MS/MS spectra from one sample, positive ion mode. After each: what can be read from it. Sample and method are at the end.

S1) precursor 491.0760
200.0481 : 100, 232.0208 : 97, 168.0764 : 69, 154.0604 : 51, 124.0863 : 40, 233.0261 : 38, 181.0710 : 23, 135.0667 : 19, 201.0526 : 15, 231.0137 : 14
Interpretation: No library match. No formula scored well. Fragments with one fitting formula: 154.0604 C6H8N3O2+, 124.0863 C6H10N3+. Retention 2.8 min.

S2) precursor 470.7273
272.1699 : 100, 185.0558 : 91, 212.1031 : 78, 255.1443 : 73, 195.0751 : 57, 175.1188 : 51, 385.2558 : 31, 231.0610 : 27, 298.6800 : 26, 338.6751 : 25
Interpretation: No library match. No formula scored well. Retention 2.6 min.

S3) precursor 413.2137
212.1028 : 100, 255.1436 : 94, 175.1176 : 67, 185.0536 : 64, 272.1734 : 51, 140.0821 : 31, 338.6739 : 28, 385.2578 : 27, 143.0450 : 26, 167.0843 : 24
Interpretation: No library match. No formula scored well. Fragments with one fitting formula: 143.0450 C5H7N2O3+. Retention 2.5 min.

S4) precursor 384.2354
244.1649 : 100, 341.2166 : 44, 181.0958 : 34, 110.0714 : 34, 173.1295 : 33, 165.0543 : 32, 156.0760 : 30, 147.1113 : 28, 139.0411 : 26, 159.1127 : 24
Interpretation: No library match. No formula scored well. Fragments with one fitting formula: 159.1127 C7H15N2O2+, 156.0760 C6H10N3O2+. Retention 2.8 min.

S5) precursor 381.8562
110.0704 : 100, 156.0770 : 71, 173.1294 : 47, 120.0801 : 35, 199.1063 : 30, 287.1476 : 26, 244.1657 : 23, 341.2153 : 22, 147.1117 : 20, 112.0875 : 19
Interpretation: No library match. No formula scored well. Fragments with one fitting formula: 147.1117 C6H15N2O2+, 120.0801 C8H10N+, 110.0704 C5H8N3+. Often a marker: 120.0801 (phenylalanine immonium), 110.0704 (histidine immonium); isomers are possible. Retention 2.8 min.

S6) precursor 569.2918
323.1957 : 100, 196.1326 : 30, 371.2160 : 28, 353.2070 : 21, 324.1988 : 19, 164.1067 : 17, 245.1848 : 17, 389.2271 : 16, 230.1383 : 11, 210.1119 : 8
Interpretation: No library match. No formula scored well. Neutral losses: C6H12O6 to 389.2271, C12H20O10 to 245.1848. Retention 2.4 min.

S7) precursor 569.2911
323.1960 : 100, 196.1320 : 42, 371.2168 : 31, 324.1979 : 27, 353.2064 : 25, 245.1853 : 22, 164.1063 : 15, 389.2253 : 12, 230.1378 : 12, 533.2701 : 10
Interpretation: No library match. No formula scored well. Neutral losses: C6H12O6 to 389.2253, C12H20O10 to 245.1853. Retention 2.4 min.

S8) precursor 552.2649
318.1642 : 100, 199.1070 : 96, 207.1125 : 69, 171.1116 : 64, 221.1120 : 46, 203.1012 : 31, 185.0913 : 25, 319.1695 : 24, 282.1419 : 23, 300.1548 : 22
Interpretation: C25H38N5O9+; most likely C25H37N5O9 as [M+H]+. No structure assigned. Estimated probability 0.89. Retention 2.9 min.
Peak assignments: 318.1642 C13H24N3O6+; 300.1548 C13H22N3O5+; 221.1120 C8H17N2O5+; 207.1125 C11H15N2O2+; 199.1070 C9H15N2O3+; 185.0913 C8H13N2O3+; 171.1116 C8H15N2O2+
Structure candidates for C25H37N5O9 [M+H]+, most likely first: CC(O)C(NC(=O)C(NC(=O)C1CCCN1C(=O)C(Cc1ccccc1)NC(=O)C(N)CO)C(C)O)C(=O)O (in silico), p=19%; none of these, p=81%

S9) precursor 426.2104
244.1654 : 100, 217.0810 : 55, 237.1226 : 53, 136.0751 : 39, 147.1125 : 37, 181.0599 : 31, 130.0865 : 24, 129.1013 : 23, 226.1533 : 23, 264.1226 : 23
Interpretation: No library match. No formula scored well. Fragments with one fitting formula: 147.1125 C6H15N2O2+, 130.0865 C6H12NO2+. Retention 2.6 min.

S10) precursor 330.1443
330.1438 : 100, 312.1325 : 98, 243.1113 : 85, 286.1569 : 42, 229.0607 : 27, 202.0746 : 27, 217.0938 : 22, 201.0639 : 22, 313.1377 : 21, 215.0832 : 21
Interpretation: C17H20N3O4+; most likely C17H19N3O4 as [M+H]+. No structure assigned. Retention 2.8 min.

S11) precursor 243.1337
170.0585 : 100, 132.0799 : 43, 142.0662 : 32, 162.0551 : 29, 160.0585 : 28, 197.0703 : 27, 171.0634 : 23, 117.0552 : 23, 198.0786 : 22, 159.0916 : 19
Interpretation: Tentative composition C11H19N2O4+. This ion alone may not settle the call. Retention 2.4 min.

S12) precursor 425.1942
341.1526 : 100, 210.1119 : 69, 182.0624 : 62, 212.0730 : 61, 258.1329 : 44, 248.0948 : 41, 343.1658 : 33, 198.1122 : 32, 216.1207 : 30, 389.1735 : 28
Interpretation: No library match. No formula scored well. Neutral losses: 2 H2O to 389.1735. Retention 2.1 min.

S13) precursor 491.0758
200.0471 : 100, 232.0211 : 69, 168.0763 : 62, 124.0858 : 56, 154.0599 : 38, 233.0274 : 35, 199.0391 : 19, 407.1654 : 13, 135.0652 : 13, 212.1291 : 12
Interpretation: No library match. No formula scored well. Fragments with one fitting formula: 168.0763 C7H10N3O2+, 124.0858 C6H10N3+. Retention 2.7 min.

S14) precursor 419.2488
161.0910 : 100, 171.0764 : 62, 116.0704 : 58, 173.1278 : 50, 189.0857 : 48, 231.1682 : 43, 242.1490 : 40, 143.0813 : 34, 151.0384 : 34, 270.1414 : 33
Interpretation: [M+H]+ of C18H34N4O7; a weak lead is CC(C)CC(NC(=O)C(NC(=O)C(NC(=O)C(N)CO)C(C)O)C(C)C)C(=O)O or something close to it. Estimated probability 0.51. Retention 2.7 min.
Peak assignments: 242.1490 C11H20N3O3+; 189.0857 C7H13N2O4+; 173.1278 C8H17N2O2+; 171.0764 C7H11N2O3+; 161.0910 C6H13N2O3+; 151.0384 C8H7O3+; 143.0813 C6H11N2O2+; 116.0704 C5H10NO2+
Structure candidates for C18H34N4O7 [M+H]+, most likely first: CC(C)CC(NC(=O)C(NC(=O)C(NC(=O)C(N)CO)C(C)O)C(C)C)C(=O)O, p=21%; CCC(C)C(NC(=O)C(NC(=O)C(NC(=O)C(N)CO)C(C)O)C(C)C)C(=O)O (in silico), p=4%; none of these, p=75%

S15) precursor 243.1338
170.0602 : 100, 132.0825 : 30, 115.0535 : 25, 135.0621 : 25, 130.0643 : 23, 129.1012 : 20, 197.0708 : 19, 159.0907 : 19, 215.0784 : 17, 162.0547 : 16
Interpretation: Tentative composition C11H19N2O4+. This ion alone may not settle the call. Some main peaks are unassigned, so the spectrum may be mixed. Retention 2.5 min.

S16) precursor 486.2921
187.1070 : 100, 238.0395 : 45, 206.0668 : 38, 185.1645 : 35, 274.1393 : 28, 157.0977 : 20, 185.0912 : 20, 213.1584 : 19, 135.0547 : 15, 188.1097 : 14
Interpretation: C22H40N5O7+; most likely C22H39N5O7 as [M+H]+. No structure assigned. A better scan would help confirm this. Estimated probability 0.76. Retention 2.4 min.
Peak assignments: 274.1393 C11H20N3O5+; 213.1584 C11H21N2O2+; 206.0668 C8H8N5O2+; 187.1070 C8H15N2O3+; 185.1645 C10H21N2O+; 185.0912 C8H13N2O3+; 157.0977 C7H13N2O2+; 135.0547 C7H7N2O+
Structure candidates for C22H39N5O7 [M+H]+, most likely first: CC(C)CC(NC(=O)C(N)C(C)C)C(=O)NC(CO)C(=O)N1CCCC1C(=O)NC(C)C(=O)O, p=12%; none of these, p=88%

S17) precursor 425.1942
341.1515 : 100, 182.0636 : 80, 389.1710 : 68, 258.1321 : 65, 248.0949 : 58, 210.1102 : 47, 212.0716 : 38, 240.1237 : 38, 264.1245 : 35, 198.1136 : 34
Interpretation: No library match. No formula scored well. Retention 2.1 min.

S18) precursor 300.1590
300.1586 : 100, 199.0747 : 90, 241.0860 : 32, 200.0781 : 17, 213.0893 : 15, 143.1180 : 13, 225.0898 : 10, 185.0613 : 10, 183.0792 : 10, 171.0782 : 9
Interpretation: Ion formula C18H22NO3+; adduct and structure open. A better scan would help confirm this. Estimated probability 0.98. Retention 2.4 min.
Peak assignments: 300.1586 C18H22NO3+ precursor; 241.0860 C15H13O3+ (C3H9N lost); 225.0898 C15H13O2+ (C3H9NO lost); 199.0747 C13H11O2+; 183.0792 C13H11O+

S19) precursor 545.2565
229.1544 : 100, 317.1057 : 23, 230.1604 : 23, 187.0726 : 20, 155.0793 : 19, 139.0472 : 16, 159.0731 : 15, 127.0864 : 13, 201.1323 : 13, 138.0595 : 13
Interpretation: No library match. No formula scored well. Fragments with one fitting formula: 127.0864 C6H11N2O+. Retention 2.3 min.

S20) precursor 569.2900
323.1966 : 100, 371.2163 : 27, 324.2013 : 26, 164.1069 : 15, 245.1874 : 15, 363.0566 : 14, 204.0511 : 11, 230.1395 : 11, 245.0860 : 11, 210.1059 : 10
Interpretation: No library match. No formula scored well. Fragments with one fitting formula: 164.1069 C10H14NO+. Retention 2.1 min.

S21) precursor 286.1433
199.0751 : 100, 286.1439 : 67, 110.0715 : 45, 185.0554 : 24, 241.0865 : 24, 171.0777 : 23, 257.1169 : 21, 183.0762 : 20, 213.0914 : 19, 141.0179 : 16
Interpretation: Ion formula C17H20NO3+; adduct and structure open. Retention 2.1 min.

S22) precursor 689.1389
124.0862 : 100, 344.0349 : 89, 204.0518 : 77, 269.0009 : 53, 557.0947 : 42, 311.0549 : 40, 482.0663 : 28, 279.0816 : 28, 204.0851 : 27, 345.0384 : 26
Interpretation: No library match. No formula scored well. Neutral losses: C5H8O4 to 557.0947. Fragments with one fitting formula: 124.0862 C6H10N3+. Retention 2.6 min.

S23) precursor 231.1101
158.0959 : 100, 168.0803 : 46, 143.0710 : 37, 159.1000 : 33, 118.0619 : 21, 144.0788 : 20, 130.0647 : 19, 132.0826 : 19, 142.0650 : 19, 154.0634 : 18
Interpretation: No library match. No formula scored well. Retention 2.2 min.

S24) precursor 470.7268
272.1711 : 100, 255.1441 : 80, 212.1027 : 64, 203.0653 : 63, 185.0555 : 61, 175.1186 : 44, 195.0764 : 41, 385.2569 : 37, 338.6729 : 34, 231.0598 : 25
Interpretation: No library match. No formula scored well. Retention 2.7 min.

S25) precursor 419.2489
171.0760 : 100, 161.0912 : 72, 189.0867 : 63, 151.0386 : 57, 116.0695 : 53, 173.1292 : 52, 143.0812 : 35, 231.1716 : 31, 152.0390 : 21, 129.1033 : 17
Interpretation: [M+H]+ of C18H34N4O7; a weak lead is CC(C)CC(NC(=O)C(NC(=O)C(NC(=O)C(N)CO)C(C)O)C(C)C)C(=O)O or something close to it. A better scan would help confirm this. Estimated probability 0.50. Retention 2.6 min.
Peak assignments: 189.0867 C7H13N2O4+; 171.0760 C7H11N2O3+; 161.0912 C6H13N2O3+; 151.0386 C8H7O3+; 143.0812 C6H11N2O2+; 116.0695 C5H10NO2+
Structure candidates for C18H34N4O7 [M+H]+, most likely first: CC(C)CC(NC(=O)C(NC(=O)C(NC(=O)C(N)CO)C(C)O)C(C)C)C(=O)O, p=18%; CCC(C)C(NC(=O)C(NC(=O)C(NC(=O)C(N)CO)C(C)O)C(C)C)C(=O)O (in silico), p=3%; none of these, p=79%

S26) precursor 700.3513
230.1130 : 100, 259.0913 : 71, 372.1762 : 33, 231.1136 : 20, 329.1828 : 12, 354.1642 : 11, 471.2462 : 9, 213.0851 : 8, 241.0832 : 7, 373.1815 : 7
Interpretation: [M+H]+ of C30H49N7O12; a weak lead is CCC(C)C(NC(=O)C(CCC(=O)O)NC(=O)C(N)CCC(=O)O)C(=O)NC(C(=O)N1CCCC1C(=O)NC(CC(N)=O)C(=O)O)C(C)C or something close to it. Estimated probability 0.52. Retention 3.0 min.
Peak assignments: 354.1642 C16H24N3O6+; 259.0913 C10H15N2O6+; 241.0832 C11H9N6O+; 230.1130 C9H16N3O4+
Structure candidates for C30H49N7O12 [M+H]+, most likely first: CCC(C)C(NC(=O)C(CCC(=O)O)NC(=O)C(N)CCC(=O)O)C(=O)NC(C(=O)N1CCCC1C(=O)NC(CC(N)=O)C(=O)O)C(C)C, p=33%; none of these, p=67%

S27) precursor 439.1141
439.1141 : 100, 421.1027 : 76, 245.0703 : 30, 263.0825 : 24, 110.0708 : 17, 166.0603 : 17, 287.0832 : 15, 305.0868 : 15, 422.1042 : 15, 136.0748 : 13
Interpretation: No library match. Formula candidates: C17H24N2NaO8S+ (88% of fragment height). Neutral losses: H2O to 421.1027, C6H8O6 to 263.0825. Fragments with one fitting formula: 110.0708 C5H8N3+. Often a marker: 110.0708 (histidine immonium); isomers are possible. Retention 2.9 min.

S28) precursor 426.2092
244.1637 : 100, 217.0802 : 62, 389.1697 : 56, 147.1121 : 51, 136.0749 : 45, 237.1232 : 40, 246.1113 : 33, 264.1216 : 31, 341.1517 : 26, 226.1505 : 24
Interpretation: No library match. No formula scored well. Fragments with one fitting formula: 147.1121 C6H15N2O2+. Retention 2.5 min.

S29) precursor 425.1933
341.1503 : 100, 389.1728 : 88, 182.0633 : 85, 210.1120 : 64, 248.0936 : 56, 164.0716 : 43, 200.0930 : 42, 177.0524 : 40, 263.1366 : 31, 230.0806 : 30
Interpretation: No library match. No formula scored well. Neutral losses: 2 H2O to 389.1728. Retention 2.2 min.

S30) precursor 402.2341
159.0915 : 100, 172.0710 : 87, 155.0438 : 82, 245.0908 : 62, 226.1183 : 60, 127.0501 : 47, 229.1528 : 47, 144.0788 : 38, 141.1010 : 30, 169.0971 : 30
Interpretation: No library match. No formula scored well. Fragments with one fitting formula: 172.0710 C6H10N3O3+, 159.0915 C10H11N2+, 127.0501 C5H7N2O2+. Often a marker: 159.0915 (tryptophan immonium); isomers are possible. Retention 2.5 min.

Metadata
Listed for the study as a whole: Homo sapiens, Rattus norvegicus
Acquired on: maXis
Preparation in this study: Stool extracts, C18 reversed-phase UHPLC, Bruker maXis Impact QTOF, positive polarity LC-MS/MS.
This injection: material: stool; method: C18 RP-UHPLC, positive mode, Bruker maXis Impact
Data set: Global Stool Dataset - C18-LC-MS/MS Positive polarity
Tags: Stool
MassIVE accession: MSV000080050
